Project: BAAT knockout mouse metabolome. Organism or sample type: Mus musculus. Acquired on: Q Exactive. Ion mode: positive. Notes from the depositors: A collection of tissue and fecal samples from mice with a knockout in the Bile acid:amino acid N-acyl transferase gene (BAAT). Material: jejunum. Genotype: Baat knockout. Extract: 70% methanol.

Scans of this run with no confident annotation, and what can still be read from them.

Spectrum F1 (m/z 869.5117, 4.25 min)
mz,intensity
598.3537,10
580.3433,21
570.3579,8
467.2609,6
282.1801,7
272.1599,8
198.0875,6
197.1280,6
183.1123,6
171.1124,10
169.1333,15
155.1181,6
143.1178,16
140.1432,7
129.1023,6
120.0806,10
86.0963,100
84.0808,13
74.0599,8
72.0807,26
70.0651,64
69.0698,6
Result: Ion formula probably C44H69N8O10+. This ion alone may not settle the call. (p = 0.59).
Peaks: 69.0698 = C5H9+ | 70.0651 = C4H8N+ | 72.0807 = C4H10N+ | 74.0599 = C3H8NO+ | 84.0808 = C5H10N+ | 86.0963 = C5H12N+ | 120.0806 = C8H10N+ | 129.1023 = C6H13N2O+ | 140.1432 = C9H18N+ | 143.1178 = C7H15N2O+ | 155.1181 = C8H15N2O+ | 169.1333 = C9H17N2O+ | 171.1124 = C8H15N2O2+ | 183.1123 = C9H15N2O2+ | 197.1280 = C10H17N2O2+ | 198.0875 = C8H12N3O3+ | 272.1599 = C12H22N3O4+ | 282.1801 = C14H24N3O3+ | 570.3579 = C37H48NO4+ | 580.3433 = C27H46N7O7+

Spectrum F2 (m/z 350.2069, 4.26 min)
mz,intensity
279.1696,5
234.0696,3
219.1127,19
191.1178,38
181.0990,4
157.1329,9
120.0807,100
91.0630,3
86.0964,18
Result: [M+H]+ of C18H27N3O4; a weak lead is Ala-Phe-Ile, CCC(C)C(NC(=O)C(Cc1ccccc1)NC(=O)C(C)N)C(=O)O or something close to it. (p = 0.52).
Peaks: 86.0964 = C5H12N+ | 120.0807 = C8H10N+ | 157.1329 = C8H17N2O+ | 191.1178 = C11H15N2O+ | 219.1127 = C12H15N2O2+ | 279.1696 = C15H23N2O3+
Chance of each structure for C18H27N3O4 [M+H]+: Ala-Phe-Leu, CC(C)CC(NC(=O)C(Cc1ccccc1)NC(=O)C(C)N)C(=O)O: 0.16 | Ala-Phe-Ile, CCC(C)C(NC(=O)C(Cc1ccccc1)NC(=O)C(C)N)C(=O)O: 0.12 | other: 0.72

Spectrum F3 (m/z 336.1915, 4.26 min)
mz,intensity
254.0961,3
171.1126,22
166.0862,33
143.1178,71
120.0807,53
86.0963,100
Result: [M+H]+ of C17H25N3O4; a weak lead is Gly-Leu-Phe, CC(C)CC(NC(=O)CN)C(=O)NC(Cc1ccccc1)C(=O)O or something close to it. (p = 0.52).
Peaks: 86.0963 = C5H12N+ | 120.0807 = C8H10N+ | 143.1178 = C7H15N2O+ | 166.0862 = C9H12NO2+ | 171.1126 = C8H15N2O2+
Chance of each structure for C17H25N3O4 [M+H]+: Gly-Ile-Phe, CCC(C)C(NC(=O)CN)C(=O)NC(Cc1ccccc1)C(=O)O: 0.22 | Gly-Leu-Phe, CC(C)CC(NC(=O)CN)C(=O)NC(Cc1ccccc1)C(=O)O: 0.19 | other: 0.59

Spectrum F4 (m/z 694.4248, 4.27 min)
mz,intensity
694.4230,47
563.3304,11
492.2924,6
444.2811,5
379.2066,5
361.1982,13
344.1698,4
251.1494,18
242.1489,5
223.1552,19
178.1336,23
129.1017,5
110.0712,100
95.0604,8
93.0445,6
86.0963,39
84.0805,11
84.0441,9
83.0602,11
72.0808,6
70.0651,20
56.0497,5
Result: Ion C32H56N9O8+, likely [M+H]+ of C32H55N9O8; structure open. (p = 0.89).
Peaks: 56.0497 = C3H6N+ | 70.0651 = C4H8N+ | 72.0808 = C4H10N+ | 83.0602 = C4H7N2+ | 84.0441 = C4H6NO+ | 84.0805 = C5H10N+ | 86.0963 = C5H12N+ | 93.0445 = C5H5N2+ | 95.0604 = C5H7N2+ | 110.0712 = C5H8N3+ | 129.1017 = C6H13N2O+ | 178.1336 = C10H16N3+ | 223.1552 = C11H19N4O+ | 242.1489 = C11H20N3O3+ | 344.1698 = C16H26NO7+ | 361.1982 = C17H25N6O3+ | 492.2924 = C23H38N7O5+ | 694.4230 = precursor

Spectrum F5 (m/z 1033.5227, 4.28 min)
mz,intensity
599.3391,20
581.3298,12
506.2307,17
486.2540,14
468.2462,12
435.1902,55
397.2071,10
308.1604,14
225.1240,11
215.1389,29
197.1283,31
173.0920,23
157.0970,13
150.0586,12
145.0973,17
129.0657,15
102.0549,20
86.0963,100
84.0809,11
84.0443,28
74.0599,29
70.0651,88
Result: Ion formula probably C47H73N10O16+. A better scan would help confirm this. (p = 0.62).
Peaks: 70.0651 = C4H8N+ | 74.0599 = C3H8NO+ | 84.0443 = C4H6NO+ | 84.0809 = C5H10N+ | 86.0963 = C5H12N+ | 102.0549 = C4H8NO2+ | 129.0657 = C5H9N2O2+ | 145.0973 = C6H13N2O2+ | 157.0970 = C7H13N2O2+ | 173.0920 = C7H13N2O3+ | 197.1283 = C10H17N2O2+ | 215.1389 = C10H19N2O3+ | 225.1240 = C11H17N2O3+

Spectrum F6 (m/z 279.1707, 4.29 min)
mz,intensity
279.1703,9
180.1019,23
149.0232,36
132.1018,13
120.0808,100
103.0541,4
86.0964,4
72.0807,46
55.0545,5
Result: Ion C15H23N2O3+, likely [M+H]+ of C15H22N2O3; structure open. Likely class: Carboxylic acids and derivatives. (p = 0.86).
Peaks: 55.0545 = C4H7+ | 72.0807 = C4H10N+ | 120.0808 = C8H10N+ | 132.1018 = C6H14NO2+ | 149.0232 = C8H5O3+ | 180.1019 = C10H14NO2+ | 279.1703 = precursor

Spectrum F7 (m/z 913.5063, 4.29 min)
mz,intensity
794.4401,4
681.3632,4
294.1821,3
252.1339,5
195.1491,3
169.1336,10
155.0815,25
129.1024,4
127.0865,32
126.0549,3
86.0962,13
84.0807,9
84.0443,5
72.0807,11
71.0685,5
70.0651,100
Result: Low-mass fragments fit 169.1336 C9H17N2O+, 155.0815 C7H11N2O2+, 127.0865 C6H11N2O+, 86.0962 C5H12N+, 84.0807 C5H10N+, 72.0807 C4H10N+, 70.0651 C4H8N+.

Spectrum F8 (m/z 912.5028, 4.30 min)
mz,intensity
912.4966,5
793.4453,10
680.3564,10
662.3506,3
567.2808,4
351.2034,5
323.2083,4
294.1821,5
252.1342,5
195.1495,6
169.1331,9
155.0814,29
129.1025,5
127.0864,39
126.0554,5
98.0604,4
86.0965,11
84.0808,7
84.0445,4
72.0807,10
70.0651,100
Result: Low-mass fragments fit 169.1331 C9H17N2O+, 155.0814 C7H11N2O2+, 129.1025 C6H13N2O+, 127.0864 C6H11N2O+, 86.0965 C5H12N+, 84.0808 C5H10N+, 72.0807 C4H10N+, 70.0651 C4H8N+.

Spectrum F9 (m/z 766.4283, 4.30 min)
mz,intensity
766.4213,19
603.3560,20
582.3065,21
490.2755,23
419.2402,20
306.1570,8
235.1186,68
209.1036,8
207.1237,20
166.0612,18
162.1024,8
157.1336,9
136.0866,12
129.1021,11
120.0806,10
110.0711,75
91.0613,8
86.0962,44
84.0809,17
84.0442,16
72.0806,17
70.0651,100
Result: Low-mass fragments fit 162.1024 C9H12N3+, 157.1336 C8H17N2O+, 136.0866 C7H10N3+, 129.1021 C6H13N2O+, 120.0806 C8H10N+, 110.0711 C5H8N3+, 86.0962 C5H12N+, 84.0809 C5H10N+, 84.0442 C4H6NO+, 72.0806 C4H10N+, 70.0651 C4H8N+.

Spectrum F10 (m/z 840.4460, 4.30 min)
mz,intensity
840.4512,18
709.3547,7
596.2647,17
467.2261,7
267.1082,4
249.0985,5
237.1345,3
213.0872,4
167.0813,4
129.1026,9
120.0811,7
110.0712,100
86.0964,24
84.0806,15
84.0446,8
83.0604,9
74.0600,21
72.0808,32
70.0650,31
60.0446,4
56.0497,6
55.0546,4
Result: Low-mass fragments fit 129.1026 C6H13N2O+, 120.0811 C8H10N+, 110.0712 C5H8N3+, 86.0964 C5H12N+, 84.0806 C5H10N+, 84.0446 C4H6NO+, 83.0604 C4H7N2+, 74.0600 C3H8NO+, 72.0808 C4H10N+, 70.0650 C4H8N+, 56.0497 C3H6N+.

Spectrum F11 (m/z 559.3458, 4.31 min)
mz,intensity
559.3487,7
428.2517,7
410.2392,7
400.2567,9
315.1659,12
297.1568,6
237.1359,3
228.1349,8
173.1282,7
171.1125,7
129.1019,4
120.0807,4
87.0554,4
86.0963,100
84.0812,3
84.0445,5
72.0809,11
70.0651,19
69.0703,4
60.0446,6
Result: Ion C25H47N6O8+, likely [M+H]+ of C25H46N6O8; structure open. (p = 0.89).
Peaks: 60.0446 = C2H6NO+ | 69.0703 = C5H9+ | 70.0651 = C4H8N+ | 72.0809 = C4H10N+ | 84.0445 = C4H6NO+ | 86.0963 = C5H12N+ | 87.0554 = C3H7N2O+ | 129.1019 = C6H13N2O+ | 171.1125 = C8H15N2O2+ | 173.1282 = C8H17N2O2+ | 228.1349 = C10H18N3O3+ | 315.1659 = C13H23N4O5+ | 410.2392 = C19H32N5O5+ | 559.3487 = precursor

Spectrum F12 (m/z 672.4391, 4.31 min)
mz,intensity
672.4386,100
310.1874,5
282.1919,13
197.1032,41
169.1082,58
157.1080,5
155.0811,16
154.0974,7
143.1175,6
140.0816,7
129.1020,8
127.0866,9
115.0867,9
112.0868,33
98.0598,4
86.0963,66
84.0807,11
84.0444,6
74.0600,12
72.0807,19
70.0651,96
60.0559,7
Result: Ion C30H58N9O8+, likely [M+H]+ of C30H57N9O8; structure open. (p = 0.85).
Peaks: 70.0651 = C4H8N+ | 72.0807 = C4H10N+ | 74.0600 = C3H8NO+ | 84.0444 = C4H6NO+ | 84.0807 = C5H10N+ | 86.0963 = C5H12N+ | 98.0598 = C5H8NO+ | 112.0868 = C5H10N3+ | 115.0867 = C5H11N2O+ | 127.0866 = C6H11N2O+ | 129.1020 = C6H13N2O+ | 140.0816 = C6H10N3O+ | 143.1175 = C7H15N2O+ | 154.0974 = C7H12N3O+ | 155.0811 = C7H11N2O2+ | 157.1080 = C6H13N4O+ | 169.1082 = C7H13N4O+ | 197.1032 = C8H13N4O2+ | 310.1874 = C14H24N5O3+ | 672.4386 = precursor

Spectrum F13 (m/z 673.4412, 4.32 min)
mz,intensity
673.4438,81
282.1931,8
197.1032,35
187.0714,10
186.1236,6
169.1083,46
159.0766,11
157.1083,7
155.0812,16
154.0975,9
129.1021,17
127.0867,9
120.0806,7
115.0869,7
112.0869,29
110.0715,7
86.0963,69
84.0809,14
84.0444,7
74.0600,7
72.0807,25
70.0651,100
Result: Ion C30H58N9O8+, likely [M+H]+ of C30H57N9O8; structure open. The selected precursor is its M+1 isotope peak. (p = 0.72)

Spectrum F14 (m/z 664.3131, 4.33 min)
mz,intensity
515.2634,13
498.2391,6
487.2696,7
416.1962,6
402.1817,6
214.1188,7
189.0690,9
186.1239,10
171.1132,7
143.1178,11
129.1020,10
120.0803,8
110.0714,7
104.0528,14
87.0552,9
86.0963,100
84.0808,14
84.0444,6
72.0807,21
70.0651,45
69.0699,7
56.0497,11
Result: Ion C27H50N7O8S2+, likely [M+H]+ of C27H49N7O8S2; structure open. Likely class: Carboxylic acids and derivatives. (p = 0.88).
Peaks: 56.0497 = C3H6N+ | 69.0699 = C5H9+ | 70.0651 = C4H8N+ | 72.0807 = C4H10N+ | 84.0444 = C4H6NO+ | 84.0808 = C5H10N+ | 86.0963 = C5H12N+ | 87.0552 = C3H7N2O+ | 104.0528 = C4H10NS+ | 110.0714 = C5H8N3+ | 120.0803 = C8H10N+ | 129.1020 = C6H13N2O+ | 143.1178 = C7H15N2O+ | 171.1132 = C8H15N2O2+ | 186.1239 = C8H16N3O2+ | 214.1188 = C9H16N3O3+ | 416.1962 = C17H30N5O5S+ | 487.2696 = C21H39N6O5S+
Chance of each structure for C27H49N7O8S2 [M+H]+: CCC(C)C(NC(=O)CNC(=O)C(N)CCSC)C(=O)NC(CC(N)=O)C(=O)NC(C(=O)NC(CCSC)C(=O)O)C(C)C (in silico): 0.12 | other: 0.88

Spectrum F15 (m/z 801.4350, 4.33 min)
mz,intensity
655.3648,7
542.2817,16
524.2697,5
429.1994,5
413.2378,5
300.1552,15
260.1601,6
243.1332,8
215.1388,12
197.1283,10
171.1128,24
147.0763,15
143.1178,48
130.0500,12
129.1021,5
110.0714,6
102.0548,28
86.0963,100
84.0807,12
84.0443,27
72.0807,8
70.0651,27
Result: Low-mass fragments fit 171.1128 C8H15N2O2+, 147.0763 C5H11N2O3+, 143.1178 C7H15N2O+, 130.0500 C5H8NO3+, 110.0714 C5H8N3+, 102.0548 C4H8NO2+, 86.0963 C5H12N+, 84.0807 C5H10N+, 84.0443 C4H6NO+, 72.0807 C4H10N+, 70.0651 C4H8N+.

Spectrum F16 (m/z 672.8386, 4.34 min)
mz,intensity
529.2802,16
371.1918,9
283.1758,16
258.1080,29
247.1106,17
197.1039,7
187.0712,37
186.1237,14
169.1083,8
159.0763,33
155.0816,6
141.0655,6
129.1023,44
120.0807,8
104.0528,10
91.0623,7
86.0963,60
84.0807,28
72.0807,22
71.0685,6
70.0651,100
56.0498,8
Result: Low-mass fragments fit 169.1083 C7H13N4O+, 159.0763 C6H11N2O3+, 155.0816 C7H11N2O2+, 141.0655 C6H9N2O2+, 129.1023 C6H13N2O+, 120.0807 C8H10N+, 86.0963 C5H12N+, 84.0807 C5H10N+, 72.0807 C4H10N+, 70.0651 C4H8N+, 56.0498 C3H6N+.

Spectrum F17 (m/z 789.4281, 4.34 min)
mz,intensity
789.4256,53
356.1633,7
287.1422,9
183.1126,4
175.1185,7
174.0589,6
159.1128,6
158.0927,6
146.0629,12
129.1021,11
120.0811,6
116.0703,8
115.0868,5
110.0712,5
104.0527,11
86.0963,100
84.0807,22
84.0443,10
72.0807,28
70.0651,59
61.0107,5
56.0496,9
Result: Ion formula probably C33H61N10O10S+. (p = 0.71).
Peaks: 56.0496 = C3H6N+ | 61.0107 = C2H5S+ | 70.0651 = C4H8N+ | 72.0807 = C4H10N+ | 84.0443 = C4H6NO+ | 84.0807 = C5H10N+ | 86.0963 = C5H12N+ | 104.0527 = C4H10NS+ | 110.0712 = C5H8N3+ | 115.0868 = C5H11N2O+ | 116.0703 = C5H10NO2+ | 120.0811 = C8H10N+ | 129.1021 = C6H13N2O+ | 146.0629 = C6H12NOS+ | 158.0927 = C6H12N3O2+ | 159.1128 = C7H15N2O2+ | 174.0589 = C7H12NO2S+ | 175.1185 = C6H15N4O2+ | 789.4256 = precursor

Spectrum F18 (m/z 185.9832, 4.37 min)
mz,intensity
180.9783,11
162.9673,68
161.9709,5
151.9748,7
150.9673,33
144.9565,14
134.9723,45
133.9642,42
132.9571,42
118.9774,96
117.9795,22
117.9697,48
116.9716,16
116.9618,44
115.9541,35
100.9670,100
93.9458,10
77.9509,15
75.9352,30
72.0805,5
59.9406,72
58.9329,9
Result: Likely inorganic or metal-containing ion. (p = 0.80)

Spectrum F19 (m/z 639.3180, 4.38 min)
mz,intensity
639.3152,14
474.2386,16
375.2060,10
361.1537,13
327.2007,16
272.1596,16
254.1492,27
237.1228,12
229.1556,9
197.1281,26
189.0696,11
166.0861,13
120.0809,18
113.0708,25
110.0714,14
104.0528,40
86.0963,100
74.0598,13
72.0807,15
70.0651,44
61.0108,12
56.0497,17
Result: Ion C29H47N6O8S+, likely [M+H]+ of C29H46N6O8S; structure open. Likely class: Carboxylic acids and derivatives. (p = 0.77).
Peaks: 56.0497 = C3H6N+ | 61.0108 = C2H5S+ | 70.0651 = C4H8N+ | 72.0807 = C4H10N+ | 74.0598 = C3H8NO+ | 86.0963 = C5H12N+ | 104.0528 = C4H10NS+ | 110.0714 = C5H8N3+ | 113.0708 = C5H9N2O+ | 120.0809 = C8H10N+ | 166.0861 = C9H12NO2+ | 197.1281 = C10H17N2O2+ | 237.1228 = C12H17N2O3+ | 254.1492 = C12H20N3O3+ | 272.1596 = C12H22N3O4+ | 327.2007 = C14H31O8+ | 361.1537 = C14H25N4O5S+ | 375.2060 = C16H31N4O4S+ | 639.3152 = precursor

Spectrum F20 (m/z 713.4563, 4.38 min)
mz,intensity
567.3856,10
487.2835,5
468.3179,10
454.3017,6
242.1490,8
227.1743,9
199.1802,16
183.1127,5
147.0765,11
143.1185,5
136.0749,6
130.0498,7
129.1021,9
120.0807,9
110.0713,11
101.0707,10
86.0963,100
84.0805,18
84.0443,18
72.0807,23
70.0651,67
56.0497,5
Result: Ion formula probably C33H61N8O9+. (p = 0.69).
Peaks: 56.0497 = C3H6N+ | 70.0651 = C4H8N+ | 72.0807 = C4H10N+ | 84.0443 = C4H6NO+ | 84.0805 = C5H10N+ | 86.0963 = C5H12N+ | 101.0707 = C4H9N2O+ | 110.0713 = C5H8N3+ | 120.0807 = C8H10N+ | 129.1021 = C6H13N2O+ | 130.0498 = C5H8NO3+ | 136.0749 = C8H10NO+ | 143.1185 = C7H15N2O+ | 147.0765 = C5H11N2O3+ | 183.1127 = C9H15N2O2+ | 199.1802 = C11H23N2O+ | 227.1743 = C12H23N2O2+ | 242.1490 = C11H20N3O3+ | 487.2835 = C16H39N8O9+ | 567.3856 = C28H51N6O6+

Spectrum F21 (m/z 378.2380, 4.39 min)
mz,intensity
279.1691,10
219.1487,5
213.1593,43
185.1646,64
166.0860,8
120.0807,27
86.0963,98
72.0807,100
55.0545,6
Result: [M+H]+ of C20H31N3O4; a weak lead is Val-Ile-Phe, CCC(C)C(NC(=O)C(N)C(C)C)C(=O)NC(Cc1ccccc1)C(=O)O or something close to it. Likely class: Polypeptides. (p = 0.52).
Peaks: 55.0545 = C4H7+ | 72.0807 = C4H10N+ | 86.0963 = C5H12N+ | 120.0807 = C8H10N+ | 166.0860 = C9H12NO2+ | 185.1646 = C10H21N2O+ | 213.1593 = C11H21N2O2+ | 219.1487 = C13H19N2O+ | 279.1691 = C15H23N2O3+
Chance of each structure for C20H31N3O4 [M+H]+: Val-Leu-Phe, CC(C)CC(NC(=O)C(N)C(C)C)C(=O)NC(Cc1ccccc1)C(=O)O: 0.19 | Val-Ile-Phe, CCC(C)C(NC(=O)C(N)C(C)C)C(=O)NC(Cc1ccccc1)C(=O)O: 0.08 | other: 0.73

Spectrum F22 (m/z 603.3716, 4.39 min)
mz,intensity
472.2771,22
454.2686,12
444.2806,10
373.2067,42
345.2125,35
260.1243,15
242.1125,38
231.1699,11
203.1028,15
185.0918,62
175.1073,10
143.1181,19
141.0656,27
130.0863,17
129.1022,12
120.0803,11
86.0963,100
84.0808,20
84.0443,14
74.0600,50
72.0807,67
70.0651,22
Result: Ion formula probably C27H51N6O9+. (p = 0.62).
Peaks: 70.0651 = C4H8N+ | 72.0807 = C4H10N+ | 74.0600 = C3H8NO+ | 84.0443 = C4H6NO+ | 84.0808 = C5H10N+ | 86.0963 = C5H12N+ | 120.0803 = C8H10N+ | 129.1022 = C6H13N2O+ | 130.0863 = C6H12NO2+ | 141.0656 = C6H9N2O2+ | 143.1181 = C7H15N2O+ | 175.1073 = C7H15N2O3+ | 185.0918 = C8H13N2O3+ | 231.1699 = C11H23N2O3+ | 242.1125 = C10H16N3O4+ | 260.1243 = C10H18N3O5+ | 345.2125 = C15H29N4O5+ | 373.2067 = C16H29N4O6+ | 444.2806 = C20H38N5O6+ | 454.2686 = C26H36N3O4+ | 472.2771 = C21H38N5O7+
